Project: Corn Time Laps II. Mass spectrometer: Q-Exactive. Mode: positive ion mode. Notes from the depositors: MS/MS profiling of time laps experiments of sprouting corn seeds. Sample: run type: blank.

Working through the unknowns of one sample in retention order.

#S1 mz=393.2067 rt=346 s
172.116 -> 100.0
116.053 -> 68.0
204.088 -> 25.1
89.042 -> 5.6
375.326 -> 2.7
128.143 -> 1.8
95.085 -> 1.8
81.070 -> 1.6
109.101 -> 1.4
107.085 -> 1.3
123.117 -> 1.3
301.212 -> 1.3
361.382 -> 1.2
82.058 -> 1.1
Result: Ion C18H37N2OS3+, likely [M+H]+ of C18H36N2OS3; structure open.
Peaks:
- 89.042 C4H9S+
- 116.053 C5H10NS+
- 172.116 C9H18NS+
- 204.088 C9H18NS2+
Ranked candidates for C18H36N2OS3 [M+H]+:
- CCCCN(CCCC)C(=O)SSC(=S)N(CCCC)CCCC (in silico) 0.10
- CCCCN(CCCC)C(=S)S(=O)C(=S)N(CCCC)CCCC (in silico) 0.05
- none of these 0.85

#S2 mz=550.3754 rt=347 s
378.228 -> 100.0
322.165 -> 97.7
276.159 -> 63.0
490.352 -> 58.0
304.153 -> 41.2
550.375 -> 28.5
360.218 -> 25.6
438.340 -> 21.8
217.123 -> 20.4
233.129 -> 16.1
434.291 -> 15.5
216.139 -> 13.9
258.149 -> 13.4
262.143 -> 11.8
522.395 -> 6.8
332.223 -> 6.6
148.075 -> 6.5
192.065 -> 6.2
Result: Best ion formula, uncertain: C31H52NO7+. Likely class: Carboxylic acids and derivatives.
Peaks:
- 148.075 C9H10NO+
- 192.065 C10H10NO3+
- 216.139 C14H18NO+
- 217.123 C14H17O2+
- 258.149 C16H20NO2+
- 262.143 C15H20NO3+
- 276.159 C16H22NO3+
- 304.153 C17H22NO4+
- 322.165 C17H24NO5+
- 332.223 C20H30NO3+
- 360.218 C21H30NO4+
- 378.228 C21H32NO5+
- 434.291 C25H40NO5+
- 490.352 C29H48NO5+
- 550.375 C31H52NO7+ precursor

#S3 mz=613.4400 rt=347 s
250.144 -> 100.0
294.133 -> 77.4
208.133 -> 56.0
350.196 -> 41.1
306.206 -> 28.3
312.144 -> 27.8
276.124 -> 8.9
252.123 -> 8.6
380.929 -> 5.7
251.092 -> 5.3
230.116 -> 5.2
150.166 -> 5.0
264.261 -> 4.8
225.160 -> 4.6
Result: Best ion formula, uncertain: C36H62NaO6+. This scan alone may not settle the call. Some main peaks are unassigned, so the spectrum may be mixed.
